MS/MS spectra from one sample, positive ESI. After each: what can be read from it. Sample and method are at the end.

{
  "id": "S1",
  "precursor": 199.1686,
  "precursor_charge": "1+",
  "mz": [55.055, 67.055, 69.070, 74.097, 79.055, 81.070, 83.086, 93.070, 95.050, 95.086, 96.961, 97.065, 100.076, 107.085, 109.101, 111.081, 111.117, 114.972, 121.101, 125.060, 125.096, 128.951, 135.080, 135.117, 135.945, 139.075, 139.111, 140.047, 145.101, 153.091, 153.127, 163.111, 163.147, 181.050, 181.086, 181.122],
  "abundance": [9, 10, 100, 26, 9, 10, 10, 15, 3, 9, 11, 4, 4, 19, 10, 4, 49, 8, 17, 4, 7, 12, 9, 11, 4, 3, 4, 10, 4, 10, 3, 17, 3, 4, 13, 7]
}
Ion C12H23O2+, likely [M+H]+ of C12H22O2; structure open. Estimated probability 0.85. Retention time: 465 s.

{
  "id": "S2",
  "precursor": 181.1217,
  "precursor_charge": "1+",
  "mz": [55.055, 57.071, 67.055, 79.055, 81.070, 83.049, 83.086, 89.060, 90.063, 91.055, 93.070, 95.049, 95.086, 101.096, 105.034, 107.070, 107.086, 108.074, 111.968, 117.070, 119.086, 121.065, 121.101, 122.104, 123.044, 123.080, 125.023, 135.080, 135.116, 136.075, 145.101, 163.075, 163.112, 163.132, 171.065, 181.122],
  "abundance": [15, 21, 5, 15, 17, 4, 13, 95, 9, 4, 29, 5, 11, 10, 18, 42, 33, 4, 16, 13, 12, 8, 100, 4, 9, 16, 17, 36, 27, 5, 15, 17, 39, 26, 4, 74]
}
Mass differences fit H2O to 163.112, CH2O2 to 135.116, C2H6O to 135.080, C2H4O2 to 121.101. Ion C11H17O2+, likely [M+H]+ of C11H16O2; structure open. Estimated probability 0.77. Retention time: 479 s.

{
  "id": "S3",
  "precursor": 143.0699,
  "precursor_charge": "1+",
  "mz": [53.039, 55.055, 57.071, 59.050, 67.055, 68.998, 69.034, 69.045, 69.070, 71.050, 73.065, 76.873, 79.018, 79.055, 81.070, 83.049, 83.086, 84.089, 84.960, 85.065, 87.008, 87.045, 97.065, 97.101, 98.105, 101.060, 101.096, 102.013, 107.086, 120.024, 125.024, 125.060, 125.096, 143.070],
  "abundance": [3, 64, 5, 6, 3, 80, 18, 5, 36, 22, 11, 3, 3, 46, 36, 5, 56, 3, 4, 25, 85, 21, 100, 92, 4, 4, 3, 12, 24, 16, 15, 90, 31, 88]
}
Mass differences fit H2O to 125.060, CH2O2 to 97.065, C4H8 to 87.008, CH2O2 + H2O to 79.055. Ion C7H11O3+, likely [M+H]+ of C7H10O3; structure open. Estimated probability 0.82. Retention time: 472 s.
Candidates for C7H10O3 [M+H]+, with the chance of each: 2-ethyl-4-hydroxy-2,3-dihydropyran-6-one, CCC1CC(O)=CC(=O)O1 (0.09) | 4-hydroxy-2,2-dimethyl-3H-pyran-6-one, CC1(C)CC(O)=CC(=O)O1 (0.03) | CC1OC(=O)C=C(O)C1C (in silico) (0.03) | not listed (0.85)

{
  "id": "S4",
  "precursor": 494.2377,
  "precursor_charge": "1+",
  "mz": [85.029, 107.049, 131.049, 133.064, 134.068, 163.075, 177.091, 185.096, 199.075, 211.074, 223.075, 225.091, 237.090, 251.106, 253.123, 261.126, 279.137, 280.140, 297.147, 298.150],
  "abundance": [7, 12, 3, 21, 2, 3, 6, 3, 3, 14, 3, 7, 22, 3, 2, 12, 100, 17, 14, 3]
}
Ion C25H36NO9+, likely [M+NH4]+ of C25H32O9; structure open. Retention time: 460 s.

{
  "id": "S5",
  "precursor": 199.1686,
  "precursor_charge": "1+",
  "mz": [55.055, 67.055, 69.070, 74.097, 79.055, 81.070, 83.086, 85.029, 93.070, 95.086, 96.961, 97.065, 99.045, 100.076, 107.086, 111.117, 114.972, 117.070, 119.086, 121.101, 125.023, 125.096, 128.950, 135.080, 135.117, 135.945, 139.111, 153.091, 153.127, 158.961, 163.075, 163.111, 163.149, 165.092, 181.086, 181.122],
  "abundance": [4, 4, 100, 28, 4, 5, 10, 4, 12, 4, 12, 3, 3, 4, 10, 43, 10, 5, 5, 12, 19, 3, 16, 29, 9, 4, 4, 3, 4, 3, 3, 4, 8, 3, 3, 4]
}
Ion C12H23O2+, likely [M+H]+ of C12H22O2; structure open. Estimated probability 0.85. Retention time: 475 s.

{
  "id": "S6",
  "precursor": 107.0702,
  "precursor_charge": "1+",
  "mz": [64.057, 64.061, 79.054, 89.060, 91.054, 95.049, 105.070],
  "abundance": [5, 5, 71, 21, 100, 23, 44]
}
Mass differences fit H2O to 89.060. Ion formula C4H11O3+; adduct and structure open. A better scan would help confirm this. Much of the strong signal is not assigned to this ion. Retention time: 473 s.

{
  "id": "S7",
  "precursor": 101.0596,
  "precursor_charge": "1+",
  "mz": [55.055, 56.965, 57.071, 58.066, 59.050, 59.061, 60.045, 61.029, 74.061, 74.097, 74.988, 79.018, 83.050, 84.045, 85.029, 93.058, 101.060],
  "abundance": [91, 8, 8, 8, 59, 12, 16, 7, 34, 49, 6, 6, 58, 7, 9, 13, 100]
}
Mass differences fit H2O to 83.050, C2H2O to 59.050, CH2O2 to 55.055. [M+H]+ of C5H8O2; probably 5-valerolactone, O=C1CCCCO1 or a near isomer. Estimated probability 0.72. Retention time: 477 s.
Candidates for C5H8O2 [M+H]+, with the chance of each: 5-valerolactone, O=C1CCCCO1 (0.24) | pent-3-enoic acid, CC=CCC(=O)O (0.05) | Gamma-Valerolactone, CC1CCC(=O)O1 (0.05) | 3,3-Dimethylacrylic acid, CC(C)=CC(=O)O (0.05) | not listed (0.61)

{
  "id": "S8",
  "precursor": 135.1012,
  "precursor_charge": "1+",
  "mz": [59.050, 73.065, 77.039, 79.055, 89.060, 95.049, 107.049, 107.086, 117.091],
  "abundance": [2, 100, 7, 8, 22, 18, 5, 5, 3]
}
Mass differences fit C2H6O to 89.060. Likely 2-(2-Ethoxyethoxy)ethanol, CCOCCOCCO (C6H14O3, [M+H]+). Likely class: Organooxygen compounds. Estimated probability 0.79. Retention time: 478 s.
Candidates for C6H14O3 [M+H]+, with the chance of each: 2-(2-Ethoxyethoxy)ethanol, CCOCCOCCO (0.79) | not listed (0.21)

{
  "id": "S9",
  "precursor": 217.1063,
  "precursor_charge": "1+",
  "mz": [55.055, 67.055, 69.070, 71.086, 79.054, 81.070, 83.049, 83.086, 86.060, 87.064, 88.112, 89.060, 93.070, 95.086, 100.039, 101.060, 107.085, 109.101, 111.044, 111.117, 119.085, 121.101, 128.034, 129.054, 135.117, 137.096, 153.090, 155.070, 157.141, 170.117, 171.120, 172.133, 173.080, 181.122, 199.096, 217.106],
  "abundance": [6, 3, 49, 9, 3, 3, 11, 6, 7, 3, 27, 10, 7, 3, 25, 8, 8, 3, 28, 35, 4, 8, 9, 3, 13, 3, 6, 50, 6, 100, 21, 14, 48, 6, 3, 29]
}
Ion C10H17O5+, likely [M+H]+ of C10H16O5; structure open. A better scan would help confirm this. Estimated probability 0.76. Retention time: 462 s.
Candidates, with the chance of each: Lactone G (AA-DEG), O=C1CCCCC(=O)OCCOCCO1 as [M+H]+ (0.09) | bis(2-hydroxyethyl) hexanedioate, O=C(CCCCC(=O)OCCO)OCCO as [M+H-H2O]+ (0.04) | 6-[2-(2-hydroxyethoxy)ethoxy]-6-oxohexanoic acid, O=C(O)CCCCC(=O)OCCOCCO as [M+H-H2O]+ (0.04) | not listed (0.83)

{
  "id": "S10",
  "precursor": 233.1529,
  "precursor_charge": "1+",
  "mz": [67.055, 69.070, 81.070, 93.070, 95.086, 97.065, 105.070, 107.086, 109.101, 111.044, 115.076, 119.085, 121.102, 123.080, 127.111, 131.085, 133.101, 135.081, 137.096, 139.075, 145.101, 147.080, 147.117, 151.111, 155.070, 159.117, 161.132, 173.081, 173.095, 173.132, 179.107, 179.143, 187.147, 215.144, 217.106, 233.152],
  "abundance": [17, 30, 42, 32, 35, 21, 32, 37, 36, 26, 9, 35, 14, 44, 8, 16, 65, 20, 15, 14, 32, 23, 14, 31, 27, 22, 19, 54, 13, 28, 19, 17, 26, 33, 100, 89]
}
Mass differences fit H2O to 215.144, CH2O2 to 187.147, C2H4O2 to 173.132. Ion formula C15H21O2+; adduct and structure open. Estimated probability 1.00. Retention time: 476 s.

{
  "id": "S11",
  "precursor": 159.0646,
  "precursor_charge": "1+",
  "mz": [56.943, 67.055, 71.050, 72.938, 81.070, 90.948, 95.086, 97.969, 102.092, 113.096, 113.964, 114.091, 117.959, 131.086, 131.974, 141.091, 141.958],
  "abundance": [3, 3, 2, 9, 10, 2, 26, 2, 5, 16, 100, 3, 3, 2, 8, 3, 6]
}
Ion formula C7H11O4+; adduct and structure open. Another ion of the same compound would help confirm this. Much of the strong signal is not assigned to this ion. Retention time: 456 s.

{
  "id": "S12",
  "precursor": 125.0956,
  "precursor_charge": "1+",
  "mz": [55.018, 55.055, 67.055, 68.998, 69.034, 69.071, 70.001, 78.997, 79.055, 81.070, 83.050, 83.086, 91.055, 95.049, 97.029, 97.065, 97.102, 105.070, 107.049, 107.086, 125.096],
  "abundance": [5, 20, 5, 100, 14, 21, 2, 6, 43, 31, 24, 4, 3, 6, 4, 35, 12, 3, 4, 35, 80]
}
Mass differences fit H2O to 107.086, C2H4 to 97.065, C3H6 to 83.050, C2H6O to 79.055. Ion formula C8H13O+; adduct and structure open. Estimated probability 1.00. Retention time: 464 s.

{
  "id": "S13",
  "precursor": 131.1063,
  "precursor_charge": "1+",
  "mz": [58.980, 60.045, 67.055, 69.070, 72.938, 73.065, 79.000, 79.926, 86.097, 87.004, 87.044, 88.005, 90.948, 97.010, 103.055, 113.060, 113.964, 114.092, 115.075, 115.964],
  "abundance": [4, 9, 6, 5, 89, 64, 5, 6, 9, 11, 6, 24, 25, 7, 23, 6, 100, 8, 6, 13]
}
Ion C7H15O2+, likely [M+H]+ of C7H14O2; structure open. Much of the strong signal is not assigned to this ion. Retention time: 461 s.

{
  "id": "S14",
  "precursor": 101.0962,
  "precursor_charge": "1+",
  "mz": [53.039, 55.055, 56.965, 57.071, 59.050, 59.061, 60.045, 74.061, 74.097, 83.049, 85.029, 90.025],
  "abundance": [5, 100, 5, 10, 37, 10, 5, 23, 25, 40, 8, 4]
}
Mass differences fit C3H6 to 59.050, C2H6O to 55.055. Ion C6H13O+, likely [M+H]+ of C6H12O; structure open. Estimated probability 0.73. Retention time: 459 s.
Candidates for C6H12O [M+H]+, with the chance of each: Methyl isobutyl ketone, CC(=O)CC(C)C (0.46) | not listed (0.54)

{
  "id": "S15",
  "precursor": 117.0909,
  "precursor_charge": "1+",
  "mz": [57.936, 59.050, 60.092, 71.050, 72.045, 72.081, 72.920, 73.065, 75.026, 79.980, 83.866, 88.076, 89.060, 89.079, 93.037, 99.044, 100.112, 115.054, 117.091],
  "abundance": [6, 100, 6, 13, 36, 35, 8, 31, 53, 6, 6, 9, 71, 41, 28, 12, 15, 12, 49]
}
Mass differences fit C2H4 to 89.060, C2H6O to 71.050. Ion formula C6H13O2+; adduct and structure open. Retention time: 465 s.

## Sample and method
The study covers: Bacteria, Fungi
Acquired on: Q Exactive Plus
Material: building material coupon swab
Setting: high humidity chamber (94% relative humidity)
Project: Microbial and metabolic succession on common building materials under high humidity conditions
